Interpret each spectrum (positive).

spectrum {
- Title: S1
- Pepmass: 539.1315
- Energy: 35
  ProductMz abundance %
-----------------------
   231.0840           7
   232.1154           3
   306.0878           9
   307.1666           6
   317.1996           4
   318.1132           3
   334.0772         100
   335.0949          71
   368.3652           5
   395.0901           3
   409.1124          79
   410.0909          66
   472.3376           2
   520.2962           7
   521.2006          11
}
Mass differences fit C5H7NO3 to 410.0909. Candidate ion formulas, none certain: C23H27N2O11S+, score 0.15. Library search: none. RT 1506 s.

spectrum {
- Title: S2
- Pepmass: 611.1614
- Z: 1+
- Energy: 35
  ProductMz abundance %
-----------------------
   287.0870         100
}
The ion is C27H31O16+. This scan alone may not settle the call. RT 1937 s.

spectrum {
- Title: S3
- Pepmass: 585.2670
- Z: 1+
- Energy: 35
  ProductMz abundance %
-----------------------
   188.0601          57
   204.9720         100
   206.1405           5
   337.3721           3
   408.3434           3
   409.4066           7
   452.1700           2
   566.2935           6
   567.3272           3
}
Candidate ion formulas, none certain: C26H42N4O9P+, score 0.22. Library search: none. RT 2016 s.

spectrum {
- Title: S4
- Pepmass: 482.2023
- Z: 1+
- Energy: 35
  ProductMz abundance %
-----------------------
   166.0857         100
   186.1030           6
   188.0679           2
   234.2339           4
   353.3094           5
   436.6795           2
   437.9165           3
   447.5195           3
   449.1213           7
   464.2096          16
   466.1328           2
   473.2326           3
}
Candidate ion formulas, none certain: C23H32NO10+, score 0.24. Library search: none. RT 1712 s.

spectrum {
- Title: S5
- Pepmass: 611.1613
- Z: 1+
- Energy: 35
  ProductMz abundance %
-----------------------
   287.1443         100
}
The ion is C27H31O16+. This scan alone may not settle the call. RT 1940 s.
Ranked candidates: Cyanidin-3-O-sophoroside, [O-]c1cc(-c2[o+]c3cc(O)cc(O)c3cc2OC2OC(CO)C(O)C(O)C2OC2OC(CO)C(O)C(O)C2O)ccc1O as [M+H]+ 0.20; cyanidin 3,7-di-O-glucoside, OCC1OC(Oc2cc3c(O)cc(=[O+]C4OC(CO)C(O)C(O)C4O)cc-3oc2-c2ccc(O)c(O)c2)C(O)C(O)C1O as [M]+ 0.05; kaempferol-3-O-hexoxyl-hexoside, O=c1c(OC2OC(COC3OC(CO)C(O)C(O)C3O)C(O)C(O)C2O)c(-c2ccc(O)cc2)oc2cc(O)cc(O)c12 as [M+H]+ 0.04; Luteolin 7-O-sophoroside, O=c1cc(-c2ccc(O)c(O)c2)oc2cc(OC3OC(CO)C(O)C(O)C3OC3OC(CO)C(O)C(O)C3O)cc(O)c12 as [M+H]+ 0.03; other 0.68

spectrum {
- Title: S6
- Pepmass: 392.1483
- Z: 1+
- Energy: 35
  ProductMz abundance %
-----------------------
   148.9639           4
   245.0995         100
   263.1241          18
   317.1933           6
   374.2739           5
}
Candidate ion formulas, none certain: C15H26N3O7S+, score 0.17. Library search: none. RT 1893 s.

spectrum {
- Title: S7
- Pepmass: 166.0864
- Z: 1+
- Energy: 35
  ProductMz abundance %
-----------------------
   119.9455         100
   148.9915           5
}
Tentative composition C9H12NO2+. This scan alone may not settle the call. Some main peaks are unassigned, so the spectrum may be mixed. RT 1735 s.

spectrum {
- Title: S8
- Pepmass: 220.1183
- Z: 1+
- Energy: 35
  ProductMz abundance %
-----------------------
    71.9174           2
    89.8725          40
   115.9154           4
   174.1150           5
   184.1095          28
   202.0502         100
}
Tentative composition C9H18NO5+. Some main peaks are unassigned, so the spectrum may be mixed. RT 1779 s.

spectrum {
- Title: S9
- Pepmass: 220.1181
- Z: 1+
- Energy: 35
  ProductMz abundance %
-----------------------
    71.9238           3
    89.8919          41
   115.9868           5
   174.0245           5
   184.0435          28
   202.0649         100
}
Tentative composition C9H18NO5+. Some main peaks are unassigned, so the spectrum may be mixed. RT 1805 s.

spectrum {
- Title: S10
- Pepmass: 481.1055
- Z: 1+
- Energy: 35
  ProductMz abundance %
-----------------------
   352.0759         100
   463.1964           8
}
Candidate ion formulas, none certain: C13H26N2O15P+, score 0.29; C24H21N2O7S+, score 0.14. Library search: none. RT 1555 s.

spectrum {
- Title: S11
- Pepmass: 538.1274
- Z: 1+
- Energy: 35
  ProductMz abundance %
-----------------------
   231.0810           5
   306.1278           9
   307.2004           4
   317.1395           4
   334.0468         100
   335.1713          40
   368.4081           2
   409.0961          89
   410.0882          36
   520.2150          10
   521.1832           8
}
No formula scored well. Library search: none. RT 1508 s.

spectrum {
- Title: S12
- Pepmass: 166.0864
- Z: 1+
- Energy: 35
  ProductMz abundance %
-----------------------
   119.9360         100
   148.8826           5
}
Tentative composition C9H12NO2+. This scan alone may not settle the call. Some main peaks are unassigned, so the spectrum may be mixed. RT 1733 s.

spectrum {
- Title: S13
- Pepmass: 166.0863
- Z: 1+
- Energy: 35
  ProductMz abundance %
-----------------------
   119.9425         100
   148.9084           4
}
Tentative composition C9H12NO2+. This scan alone may not settle the call. Some main peaks are unassigned, so the spectrum may be mixed. RT 1737 s.

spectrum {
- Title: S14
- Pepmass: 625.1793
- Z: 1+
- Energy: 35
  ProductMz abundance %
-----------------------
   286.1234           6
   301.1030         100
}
Tentative composition C28H33O16+. This scan alone may not settle the call. RT 2053 s.

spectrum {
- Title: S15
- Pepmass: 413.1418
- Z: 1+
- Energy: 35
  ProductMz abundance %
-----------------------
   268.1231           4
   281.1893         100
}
Tentative composition C15H21N6O8+. This scan alone may not settle the call. Some main peaks are unassigned, so the spectrum may be mixed. RT 1947 s.

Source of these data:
Listed for the study as a whole: Petroselinum crispum, blank sample
Instrument: LTQ-FT (Thermo Fisher Scientific)
Run details: tissue: shoot; cultivar: Paramount; treatment: cultivation shelf grown; organism: Petroselinum crispum
Project: LC-MS analysis of parsley
